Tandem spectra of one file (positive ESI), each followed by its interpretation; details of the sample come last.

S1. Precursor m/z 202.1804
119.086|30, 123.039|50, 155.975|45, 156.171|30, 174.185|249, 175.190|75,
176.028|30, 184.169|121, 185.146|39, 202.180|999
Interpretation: Losses from the precursor: H2O to 184.169, CO to 174.185. Ion C11H24NO2+, likely [M+H]+ of C11H23NO2; structure open. A better scan would help confirm this. Confidence 0.78. Retention time: 262 s.
Possible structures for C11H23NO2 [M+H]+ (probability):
- 0.19 11-aminoundecanoicacid, NCCCCCCCCCCC(=O)O
- 0.81 other

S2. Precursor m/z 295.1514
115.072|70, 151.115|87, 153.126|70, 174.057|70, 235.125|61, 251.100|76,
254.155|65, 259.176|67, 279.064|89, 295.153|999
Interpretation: Best ion formula, uncertain: C14H24NaO5+. A better scan would help confirm this. Retention time: 260 s.

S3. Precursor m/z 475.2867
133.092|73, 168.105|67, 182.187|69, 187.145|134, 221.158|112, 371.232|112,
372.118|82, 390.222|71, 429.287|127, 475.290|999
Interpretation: Best ion formula, uncertain: C28H43O4S+. A better scan would help confirm this. Retention time: 282 s.

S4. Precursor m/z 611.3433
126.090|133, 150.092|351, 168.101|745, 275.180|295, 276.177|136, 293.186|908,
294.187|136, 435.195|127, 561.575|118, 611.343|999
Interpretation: Ion C33H47N4O7+, likely [M+H]+ of C33H46N4O7; structure open. A better scan would help confirm this. Confidence 0.76. Retention time: 256 s.

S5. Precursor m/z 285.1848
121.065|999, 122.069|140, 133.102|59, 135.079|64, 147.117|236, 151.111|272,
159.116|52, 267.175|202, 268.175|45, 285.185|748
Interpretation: Losses from the precursor: H2O to 267.175. [M+H]+ of C19H24O2, probably Androsta-1,4-Dien-3,17-Dione, CC12C=CC(=O)C=C1CCC1C2CCC2(C)C(=O)CCC12. Confidence 0.75. Retention time: 266 s.
Possible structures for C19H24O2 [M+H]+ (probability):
- 0.75 Androsta-1,4-Dien-3,17-Dione, CC12C=CC(=O)C=C1CCC1C2CCC2(C)C(=O)CCC12
- 0.10 CC12CCC3C(CCC4=CC(=O)C=CC43C)C1CC(=O)C2
- 0.15 other

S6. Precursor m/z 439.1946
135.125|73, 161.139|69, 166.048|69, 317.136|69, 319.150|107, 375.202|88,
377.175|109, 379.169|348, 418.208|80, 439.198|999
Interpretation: Fragments with one fitting formula: 161.139 C6H17N4O+. No confident formula. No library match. Retention time: 260 s.

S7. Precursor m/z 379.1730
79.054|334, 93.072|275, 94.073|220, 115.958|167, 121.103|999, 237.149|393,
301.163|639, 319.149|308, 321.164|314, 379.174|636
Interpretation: Best ion formula, uncertain: C20H27O7+. A better scan would help confirm this. Some main peaks are unassigned, so the spectrum may be mixed. Retention time: 278 s.

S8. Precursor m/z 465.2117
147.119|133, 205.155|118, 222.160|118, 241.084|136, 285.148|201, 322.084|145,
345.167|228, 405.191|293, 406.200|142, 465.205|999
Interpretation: Losses from the precursor: C2H4O2 to 405.191, C6H12O6 to 285.148. No confident formula. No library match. Retention time: 288 s.

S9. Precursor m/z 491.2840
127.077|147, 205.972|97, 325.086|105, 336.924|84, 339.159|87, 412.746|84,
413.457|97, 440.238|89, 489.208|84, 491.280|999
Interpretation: Best ion formula, uncertain: C22H44NaO10+. This ion alone may not settle the call. Retention time: 257 s.

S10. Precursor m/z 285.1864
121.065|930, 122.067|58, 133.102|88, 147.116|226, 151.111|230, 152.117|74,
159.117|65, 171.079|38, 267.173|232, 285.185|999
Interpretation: [M+H]+ of C19H24O2, probably Androsta-1,4-Dien-3,17-Dione, CC12C=CC(=O)C=C1CCC1C2CCC2(C)C(=O)CCC12. Confidence 0.74. Retention time: 269 s.
Possible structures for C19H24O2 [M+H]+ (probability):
- 0.74 Androsta-1,4-Dien-3,17-Dione, CC12C=CC(=O)C=C1CCC1C2CCC2(C)C(=O)CCC12
- 0.10 CC12CCC3C(CCC4=CC(=O)C=CC43C)C1CC(=O)C2
- 0.16 other

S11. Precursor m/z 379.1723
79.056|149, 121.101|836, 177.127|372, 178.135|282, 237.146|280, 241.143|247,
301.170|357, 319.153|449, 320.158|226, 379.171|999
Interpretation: Fragments with one fitting formula: 121.101 C9H13+. No confident formula. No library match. Retention time: 277 s.

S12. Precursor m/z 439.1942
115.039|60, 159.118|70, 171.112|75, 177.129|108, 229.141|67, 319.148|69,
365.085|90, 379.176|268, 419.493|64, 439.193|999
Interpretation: Composition C20H32NaO9+; not identified further. A better scan would help confirm this. Retention time: 275 s.

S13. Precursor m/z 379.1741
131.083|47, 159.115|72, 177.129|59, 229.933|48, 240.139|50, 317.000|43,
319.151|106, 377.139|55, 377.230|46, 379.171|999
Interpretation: Losses from the precursor: C2H4O2 to 319.151. Best ion formula, uncertain: C18H28NaO7+. A better scan would help confirm this. Retention time: 272 s.

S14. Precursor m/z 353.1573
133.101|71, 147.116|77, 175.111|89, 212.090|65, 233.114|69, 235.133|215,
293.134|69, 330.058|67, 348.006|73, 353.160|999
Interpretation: Fragments with one fitting formula: 147.116 C11H15+, 133.101 C10H13+. No confident formula. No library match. Retention time: 255 s.

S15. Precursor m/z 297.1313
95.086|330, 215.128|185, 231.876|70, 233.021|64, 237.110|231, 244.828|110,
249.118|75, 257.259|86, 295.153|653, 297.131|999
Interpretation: Losses from the precursor: C2H4O2 to 237.110. Best ion formula, uncertain: C13H22NaO6+. A better scan would help confirm this. Retention time: 259 s.

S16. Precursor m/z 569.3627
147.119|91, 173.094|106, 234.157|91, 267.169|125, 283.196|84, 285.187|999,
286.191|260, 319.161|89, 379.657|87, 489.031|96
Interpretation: Composition C38H49O4+; not identified further. A better scan would help confirm this. Retention time: 268 s.

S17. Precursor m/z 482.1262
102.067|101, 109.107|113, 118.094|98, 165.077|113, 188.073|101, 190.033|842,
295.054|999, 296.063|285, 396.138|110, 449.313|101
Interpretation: No confident formula. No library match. Retention time: 271 s.

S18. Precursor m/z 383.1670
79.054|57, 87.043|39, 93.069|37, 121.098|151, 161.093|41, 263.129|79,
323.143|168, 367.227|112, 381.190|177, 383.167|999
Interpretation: Best ion formula, uncertain: C17H28NaO8+. Retention time: 277 s.

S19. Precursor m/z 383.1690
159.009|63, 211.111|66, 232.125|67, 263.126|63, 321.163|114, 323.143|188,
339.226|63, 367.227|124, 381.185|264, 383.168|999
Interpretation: Best ion formula, uncertain: C17H28NaO8+. A better scan would help confirm this. Retention time: 276 s.

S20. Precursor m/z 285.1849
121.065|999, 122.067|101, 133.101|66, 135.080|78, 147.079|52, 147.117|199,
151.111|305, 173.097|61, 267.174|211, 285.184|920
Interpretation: Losses from the precursor: H2O to 267.174. [M+H]+ of C19H24O2, probably Androsta-1,4-Dien-3,17-Dione, CC12C=CC(=O)C=C1CCC1C2CCC2(C)C(=O)CCC12. Likely class: Steroids and steroid derivatives. Confidence 0.76. Retention time: 268 s.
Possible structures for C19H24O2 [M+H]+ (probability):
- 0.76 Androsta-1,4-Dien-3,17-Dione, CC12C=CC(=O)C=C1CCC1C2CCC2(C)C(=O)CCC12
- 0.10 CC12CCC3C(CCC4=CC(=O)C=CC43C)C1CC(=O)C2
- 0.14 other

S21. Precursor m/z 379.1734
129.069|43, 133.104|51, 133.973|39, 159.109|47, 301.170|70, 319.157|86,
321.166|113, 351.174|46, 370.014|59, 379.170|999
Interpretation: Fragments with one fitting formula: 129.069 C10H9+. No confident formula. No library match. Retention time: 272 s.

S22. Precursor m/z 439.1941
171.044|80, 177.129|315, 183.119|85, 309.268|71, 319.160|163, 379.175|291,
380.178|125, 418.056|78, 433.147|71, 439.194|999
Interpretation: Best ion formula, uncertain: C20H32NaO9+. A better scan would help confirm this. Retention time: 274 s.

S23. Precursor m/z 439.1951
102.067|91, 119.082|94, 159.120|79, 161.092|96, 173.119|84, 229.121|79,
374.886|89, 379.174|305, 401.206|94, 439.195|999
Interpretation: Losses from the precursor: C2H4O2 to 379.174. Best ion formula, uncertain: C20H32NaO9+. A better scan would help confirm this. Retention time: 259 s.

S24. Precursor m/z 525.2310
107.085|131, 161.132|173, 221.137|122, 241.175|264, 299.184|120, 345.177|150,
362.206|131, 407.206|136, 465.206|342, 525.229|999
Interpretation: Best ion formula, uncertain: C24H38NaO11+. Retention time: 288 s.

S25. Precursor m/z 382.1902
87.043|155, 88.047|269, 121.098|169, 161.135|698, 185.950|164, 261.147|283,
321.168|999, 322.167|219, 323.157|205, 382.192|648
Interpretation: Losses from the precursor: C2H4O2 to 322.167. No confident formula. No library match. Retention time: 281 s.

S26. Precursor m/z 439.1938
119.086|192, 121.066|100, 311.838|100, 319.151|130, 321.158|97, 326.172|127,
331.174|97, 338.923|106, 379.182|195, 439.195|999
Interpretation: Best ion formula, uncertain: C20H32NaO9+. A better scan would help confirm this. Retention time: 273 s.

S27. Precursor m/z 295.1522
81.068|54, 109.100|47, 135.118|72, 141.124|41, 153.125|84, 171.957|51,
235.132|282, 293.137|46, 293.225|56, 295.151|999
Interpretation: Ion C14H24NaO5+, likely [M+Na]+ of C14H24O5; structure open. A better scan would help confirm this. Confidence 0.71. Retention time: 262 s.

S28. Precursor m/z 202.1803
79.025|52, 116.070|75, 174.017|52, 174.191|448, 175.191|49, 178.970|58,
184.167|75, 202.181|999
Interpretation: Composition C11H24NO2+; not identified further. A better scan would help confirm this. Retention time: 261 s.

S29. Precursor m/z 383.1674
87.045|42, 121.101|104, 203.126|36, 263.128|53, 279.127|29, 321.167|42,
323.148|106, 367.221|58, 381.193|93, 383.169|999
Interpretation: Best ion formula, uncertain: C17H28NaO8+. Retention time: 278 s.

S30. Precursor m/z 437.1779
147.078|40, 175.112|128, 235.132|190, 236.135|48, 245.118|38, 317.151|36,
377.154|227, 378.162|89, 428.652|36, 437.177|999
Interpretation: Best ion formula, uncertain: C20H30NaO9+. Confidence 0.88. Retention time: 256 s.

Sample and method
Organism: Homo sapiens
Acquired on: maXis
Study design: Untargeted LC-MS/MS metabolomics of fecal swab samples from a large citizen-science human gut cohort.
Clinical group: healthy
Material: feces
Extract: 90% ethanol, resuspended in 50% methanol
Title: AmericanGut3K dataset
Repository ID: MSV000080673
